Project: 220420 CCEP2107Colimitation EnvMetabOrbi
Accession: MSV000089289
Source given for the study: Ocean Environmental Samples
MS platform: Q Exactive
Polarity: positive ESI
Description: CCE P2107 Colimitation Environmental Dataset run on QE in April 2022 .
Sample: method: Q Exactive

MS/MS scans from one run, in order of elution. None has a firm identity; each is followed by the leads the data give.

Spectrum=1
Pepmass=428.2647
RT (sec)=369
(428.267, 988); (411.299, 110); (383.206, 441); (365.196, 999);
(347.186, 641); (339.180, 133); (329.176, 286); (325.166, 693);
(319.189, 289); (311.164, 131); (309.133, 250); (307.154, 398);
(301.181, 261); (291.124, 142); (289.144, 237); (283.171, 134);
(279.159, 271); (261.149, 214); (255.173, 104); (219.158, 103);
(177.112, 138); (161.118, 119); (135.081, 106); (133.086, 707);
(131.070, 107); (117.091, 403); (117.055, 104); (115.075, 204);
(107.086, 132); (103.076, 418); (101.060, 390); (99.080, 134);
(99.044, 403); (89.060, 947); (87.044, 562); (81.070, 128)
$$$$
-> C22H38NO7+; most likely C22H34O7 as [M+NH4]+. No structure assigned. (p = 0.74).
Annotated peaks: 81.070 C6H9+; 87.044 C4H7O2+; 89.060 C4H9O2+; 99.044 C5H7O2+; 99.080 C6H11O+; 101.060 C5H9O2+; 103.076 C5H11O2+; 107.086 C8H11+; 115.075 C6H11O2+; 117.055 C5H9O3+; 117.091 C6H13O2+; 131.070 C6H11O3+; 135.081 C9H11O+; 161.118 C8H17O3+; 177.112 C8H17O4+; 279.159 C16H23O4+; 301.181 C19H25O3+; 311.164 C20H23O3+; 325.166 C17H25O6+; 329.176 C20H25O4+; 339.180 C18H27O6+; 347.186 C20H27O5+; 365.196 C20H29O6+; 383.206 C20H31O7+; 428.267 C22H38NO7+ precursor

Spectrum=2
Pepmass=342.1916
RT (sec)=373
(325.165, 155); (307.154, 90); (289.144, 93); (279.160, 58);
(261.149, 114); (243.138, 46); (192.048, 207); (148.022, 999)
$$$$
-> Best ion formula, uncertain: C17H28NO6+. Much of the strong signal is not assigned to this ion.

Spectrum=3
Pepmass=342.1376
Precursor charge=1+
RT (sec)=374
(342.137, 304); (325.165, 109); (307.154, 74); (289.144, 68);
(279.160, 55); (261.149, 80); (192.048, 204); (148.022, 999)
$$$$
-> Candidate ion formulas, none certain: C16H24NO5S+ (score 0.54, explains 75%). If C16H24NO5S+: fragments: 279.160 C16H23O4+, 261.149 C16H21O3+, 192.048 C10H10NOS+, 148.022 C8H6NS+. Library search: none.

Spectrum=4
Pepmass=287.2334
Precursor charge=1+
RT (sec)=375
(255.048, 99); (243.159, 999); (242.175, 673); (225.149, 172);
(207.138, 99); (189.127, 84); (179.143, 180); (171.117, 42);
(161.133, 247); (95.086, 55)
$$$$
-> Best ion formula, uncertain: C15H31N2O3+. The call may need more than this one scan.

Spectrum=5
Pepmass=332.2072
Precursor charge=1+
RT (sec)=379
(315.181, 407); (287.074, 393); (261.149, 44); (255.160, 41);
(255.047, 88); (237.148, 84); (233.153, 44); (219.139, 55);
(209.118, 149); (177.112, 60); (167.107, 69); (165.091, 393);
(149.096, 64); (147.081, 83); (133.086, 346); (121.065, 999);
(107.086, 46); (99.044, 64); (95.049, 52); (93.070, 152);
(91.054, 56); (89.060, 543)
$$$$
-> Likely 2-[2-[2-[2-(2-phenoxyethoxy)ethoxy]ethoxy]ethoxy]ethanol, OCCOCCOCCOCCOCCOc1ccccc1 (C16H26O6, [M+NH4]+). Class: Phenol ethers. (p = 0.74).
Possible structures for C16H26O6 [M+NH4]+ (probability): 0.74 2-[2-[2-[2-(2-phenoxyethoxy)ethoxy]ethoxy]ethoxy]ethanol, OCCOCCOCCOCCOCCOc1ccccc1; 0.26 something else
Annotated peaks: 89.060 C4H9O2+; 91.054 C7H7+; 93.070 C7H9+; 95.049 C6H7O+; 99.044 C5H7O2+; 107.086 C8H11+; 121.065 C8H9O+; 147.081 C10H11O+; 149.096 C10H13O+; 165.091 C10H13O2+; 167.107 C10H15O2+; 177.112 C8H17O4+; 219.139 C14H19O2+; 233.153 C15H21O2+; 237.148 C14H21O3+; 255.160 C14H23O4+; 261.149 C16H21O3+; 315.181 C16H27O6+

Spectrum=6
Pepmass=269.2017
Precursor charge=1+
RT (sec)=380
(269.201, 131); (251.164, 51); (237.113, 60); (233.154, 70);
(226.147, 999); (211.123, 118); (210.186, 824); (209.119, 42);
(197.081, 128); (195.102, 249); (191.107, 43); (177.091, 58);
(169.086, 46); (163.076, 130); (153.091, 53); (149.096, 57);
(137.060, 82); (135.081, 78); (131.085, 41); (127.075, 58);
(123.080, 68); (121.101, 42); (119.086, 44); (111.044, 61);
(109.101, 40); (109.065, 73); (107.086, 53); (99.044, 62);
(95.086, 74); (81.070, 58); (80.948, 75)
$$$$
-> Best ion formula, uncertain: C18H25N2+.

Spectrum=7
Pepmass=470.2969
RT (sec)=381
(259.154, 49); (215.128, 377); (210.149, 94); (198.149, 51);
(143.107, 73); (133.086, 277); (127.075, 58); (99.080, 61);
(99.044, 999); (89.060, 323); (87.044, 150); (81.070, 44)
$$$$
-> C21H44NO10+; most likely C21H40O10 as [M+NH4]+. No structure assigned. (p = 0.86).
Annotated peaks: 81.070 C6H9+; 87.044 C4H7O2+; 89.060 C4H9O2+; 99.044 C5H7O2+; 99.080 C6H11O+; 127.075 C7H11O2+; 143.107 C8H15O2+; 198.149 C11H20NO2+; 210.149 C12H20NO2+; 215.128 C11H19O4+

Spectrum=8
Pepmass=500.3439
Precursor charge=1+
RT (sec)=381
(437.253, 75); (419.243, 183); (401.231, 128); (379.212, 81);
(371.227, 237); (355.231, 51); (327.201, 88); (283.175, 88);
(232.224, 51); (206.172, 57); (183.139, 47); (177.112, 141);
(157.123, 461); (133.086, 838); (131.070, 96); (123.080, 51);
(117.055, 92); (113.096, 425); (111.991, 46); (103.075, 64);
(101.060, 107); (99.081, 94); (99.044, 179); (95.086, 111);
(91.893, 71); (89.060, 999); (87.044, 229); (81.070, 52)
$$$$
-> Best ion formula, uncertain: C23H50NO10+. (p = 0.51).
Annotated peaks: 81.070 C6H9+; 87.044 C4H7O2+; 89.060 C4H9O2+; 95.086 C7H11+; 99.044 C5H7O2+; 99.081 C6H11O+; 101.060 C5H9O2+; 103.075 C5H11O2+; 113.096 C7H13O+; 117.055 C5H9O3+; 123.080 C8H11O+; 131.070 C6H11O3+; 157.123 C9H17O2+; 177.112 C8H17O4+; 183.139 C11H19O2+; 283.175 C12H27O7+; 327.201 C14H31O8+; 371.227 C16H35O9+

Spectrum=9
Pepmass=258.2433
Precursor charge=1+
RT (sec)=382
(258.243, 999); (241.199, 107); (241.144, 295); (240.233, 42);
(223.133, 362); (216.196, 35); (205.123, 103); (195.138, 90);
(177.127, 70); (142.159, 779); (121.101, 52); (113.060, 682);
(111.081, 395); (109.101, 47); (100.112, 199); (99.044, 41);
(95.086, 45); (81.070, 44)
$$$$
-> Best ion formula, uncertain: C15H32NO2+. (p = 0.81).
Annotated peaks: 81.070 C6H9+; 95.086 C7H11+; 99.044 C5H7O2+; 100.112 C6H14N+; 109.101 C8H13+; 111.081 C7H11O+; 113.060 C6H9O2+; 121.101 C9H13+; 142.159 C9H20N+; 216.196 C12H26NO2+; 240.233 C15H30NO+; 258.243 C15H32NO2+ precursor

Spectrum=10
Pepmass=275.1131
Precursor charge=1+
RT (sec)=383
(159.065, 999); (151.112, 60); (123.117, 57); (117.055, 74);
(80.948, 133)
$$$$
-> Best ion formula, uncertain: C12H19O7+. (p = 0.71).
Possible structures for C12H18O7 [M+H]+ (probability): 0.21 2,3-diacetyloxypropyl 4-oxopentanoate, CC(=O)CCC(=O)OCC(COC(C)=O)OC(C)=O; 0.06 CC(=O)CCC(=O)OC(COC(C)=O)COC(C)=O (in silico); 0.73 something else
Annotated peaks: 117.055 C5H9O3+; 123.117 C9H15+; 151.112 C10H15O+; 159.065 C7H11O4+

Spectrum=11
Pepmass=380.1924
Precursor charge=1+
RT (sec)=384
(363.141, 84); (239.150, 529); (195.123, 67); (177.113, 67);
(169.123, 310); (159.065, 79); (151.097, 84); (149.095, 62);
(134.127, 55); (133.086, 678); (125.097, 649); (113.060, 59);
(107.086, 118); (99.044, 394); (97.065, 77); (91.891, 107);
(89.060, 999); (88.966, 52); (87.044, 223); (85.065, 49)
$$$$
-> Candidate ion formulas, none certain: C16H30NO9+ (score 0.62, explains 81%). The first would be C16H26O9 as [M+NH4]+. If C16H30NO9+: fragment formulas: 239.150 C10H23O6+, 195.123 C8H19O5+, 169.123 C10H17O2+, 159.065 C7H11O4+, 151.097 C6H15O4+, 125.097 C8H13O+, 113.060 C6H9O2+, 107.086 C8H11+, 99.044 C5H7O2+, 97.065 C6H9O+, 89.060 C4H9O2+, 87.044 C4H7O2+, 85.065 C5H9O+. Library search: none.

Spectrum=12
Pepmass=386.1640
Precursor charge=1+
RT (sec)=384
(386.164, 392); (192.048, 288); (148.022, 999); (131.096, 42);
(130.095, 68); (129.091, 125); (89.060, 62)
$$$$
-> Candidate ion formulas, none certain: C18H28NO6S+ (score 0.60, explains 73%). The first would be C18H27NO6S as [M+H]+. If C18H28NO6S+: main product ions: 192.048 C10H10NOS+, 148.022 C8H6NS+, 129.091 C7H13O2+, 89.060 C4H9O2+. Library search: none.

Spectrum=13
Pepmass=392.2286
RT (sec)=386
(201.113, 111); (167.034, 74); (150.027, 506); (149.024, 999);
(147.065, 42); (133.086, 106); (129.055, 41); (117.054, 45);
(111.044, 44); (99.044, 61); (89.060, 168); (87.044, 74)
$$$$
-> By mass alone: 99.044 C5H7O2+, 89.060 C4H9O2+, 87.044 C4H7O2+. Possible markers: 89.060 (polyethylene glycol unit). No formula scored well. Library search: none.

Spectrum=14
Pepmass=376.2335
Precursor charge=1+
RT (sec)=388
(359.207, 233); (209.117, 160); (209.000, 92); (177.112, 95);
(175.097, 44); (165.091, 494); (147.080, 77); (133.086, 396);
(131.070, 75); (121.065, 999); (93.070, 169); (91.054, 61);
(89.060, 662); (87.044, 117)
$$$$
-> Likely OCCOCCOCCOCCOCCOCCOc1ccccc1 (C18H30O7, [M+NH4]+). (p = 0.77).
Possible structures for C18H30O7 [M+NH4]+ (probability): 0.77 OCCOCCOCCOCCOCCOCCOc1ccccc1; 0.23 something else
Annotated peaks: 87.044 C4H7O2+; 89.060 C4H9O2+; 91.054 C7H7+; 93.070 C7H9+; 121.065 C8H9O+; 131.070 C6H11O3+; 147.080 C10H11O+; 165.091 C10H13O2+; 175.097 C8H15O4+; 177.112 C8H17O4+; 359.207 C18H31O7+

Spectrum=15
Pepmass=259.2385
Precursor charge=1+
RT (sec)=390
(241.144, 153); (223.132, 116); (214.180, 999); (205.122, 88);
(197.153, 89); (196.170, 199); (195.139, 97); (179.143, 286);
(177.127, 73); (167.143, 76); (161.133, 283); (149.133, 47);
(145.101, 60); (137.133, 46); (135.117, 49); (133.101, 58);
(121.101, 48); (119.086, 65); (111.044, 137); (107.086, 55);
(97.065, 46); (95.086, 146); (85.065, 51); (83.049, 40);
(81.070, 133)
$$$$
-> Mass differences fit C2H7N to 214.180. By mass alone: 95.086 C7H11+, 85.065 C5H9O+, 81.070 C6H9+. Candidate ion formulas, none certain: C14H31N2O2+ (score 0.09, explains 56%). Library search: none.
